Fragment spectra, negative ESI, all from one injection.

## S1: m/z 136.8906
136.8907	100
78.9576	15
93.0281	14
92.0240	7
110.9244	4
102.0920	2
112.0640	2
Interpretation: Reads as inorganic or metal-containing ion. This scan alone may not settle the call. Confidence 0.78. tR 0.8 min. CE 40.

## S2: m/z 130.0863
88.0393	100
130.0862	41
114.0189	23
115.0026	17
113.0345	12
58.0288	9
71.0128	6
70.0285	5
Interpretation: C6H12NO2-; most likely C6H13NO2 as [M-H]-. No structure assigned. Confidence 0.78. The spectrum may be mixed. tR 0.8 min. CE 40.
Assigned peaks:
- 58.0288 = C2H4NO- (loss of C4H8O)
- 70.0285 = C3H4NO- (loss of C3H8O)
- 71.0128 = C3H3O2- (loss of C3H9N)
- 88.0393 = C3H6NO2- (loss of C3H6)
- 130.0862 = C6H12NO2- precursor

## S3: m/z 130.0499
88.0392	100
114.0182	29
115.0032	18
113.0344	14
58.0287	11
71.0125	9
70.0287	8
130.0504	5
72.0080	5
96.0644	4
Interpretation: C5H8NO3-; most likely C5H9NO3 as [M-H]-. No structure assigned. Confidence 0.88. tR 0.8 min. CE 40.
Possible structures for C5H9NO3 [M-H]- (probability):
- N-acetylalanine, CC(=O)NC(C)C(=O)O (45%)
- 2-(1-hydroxyethenylamino)propanoic acid, C=C(O)NC(C)C(=O)O (4%)
- none of these (51%)
Assigned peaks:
- 58.0287 = C2H4NO- (loss of C3H4O2)
- 70.0287 = C3H4NO- (loss of C2H4O2)
- 71.0125 = C3H3O2- (loss of C2H5NO)
- 72.0080 = C2H2NO2- (loss of C3H6O)
- 88.0392 = C3H6NO2- (loss of C2H2O)
- 114.0182 = C4H4NO3- (loss of CH4)
- 130.0504 = C5H8NO3- precursor

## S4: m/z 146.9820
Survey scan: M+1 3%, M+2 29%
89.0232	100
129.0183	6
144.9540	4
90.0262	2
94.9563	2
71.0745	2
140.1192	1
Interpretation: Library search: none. Formula: undetermined. tR 0.8 min. CE 40.

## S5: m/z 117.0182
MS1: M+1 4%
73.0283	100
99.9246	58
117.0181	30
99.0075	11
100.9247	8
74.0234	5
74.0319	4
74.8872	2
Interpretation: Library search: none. Formula: undetermined. Neutral losses: H2O to 99.0075, CO2 to 73.0283. tR 0.8 min. CE 40.

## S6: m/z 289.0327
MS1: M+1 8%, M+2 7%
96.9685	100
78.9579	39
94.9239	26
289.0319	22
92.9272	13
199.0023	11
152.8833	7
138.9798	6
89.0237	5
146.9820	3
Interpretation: C7H14O10P-; most likely C7H15O10P as [M-H]-. No structure assigned. Likely class: Organooxygen compounds. This scan alone may not settle the call. Confidence 0.93. tR 0.8 min. CE 40.
Possible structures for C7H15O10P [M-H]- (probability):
- Sedoheptulose 7-phosphate, O=C(CO)C(O)C(O)C(O)C(O)COP(=O)(O)O (30%)
- O=P(O)(O)OCC1OC(O)(CO)C(O)C(O)C1O (3%)
- none of these (67%)
Assigned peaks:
- 78.9579 = O3P-
- 89.0237 = C3H5O3-
- 96.9685 = H2O4P-
- 138.9798 = C2H4O5P-
- 289.0319 = C7H14O10P- precursor

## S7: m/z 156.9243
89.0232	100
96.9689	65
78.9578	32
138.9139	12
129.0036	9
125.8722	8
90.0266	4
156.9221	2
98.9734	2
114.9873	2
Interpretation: Reads as inorganic or metal-containing ion. Confidence 0.80. The spectrum may be mixed. tR 0.8 min. CE 40.

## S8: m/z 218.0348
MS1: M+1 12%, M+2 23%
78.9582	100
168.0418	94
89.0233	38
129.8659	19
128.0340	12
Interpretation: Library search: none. Tentative formulas, best first: C4H14NO5P2- (77% of fragment height). tR 0.8 min. CE 40.

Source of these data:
Source: Homo sapiens
Instrument: Thermo Q Exactive HF-X Orbitrap
This injection: genotype: non-targeting control shRNA; method: negative ion mode; strain: SNU-668 Erastin-resistant; material: gastric cancer cells; treatment: Control; sample source: NC2
Title: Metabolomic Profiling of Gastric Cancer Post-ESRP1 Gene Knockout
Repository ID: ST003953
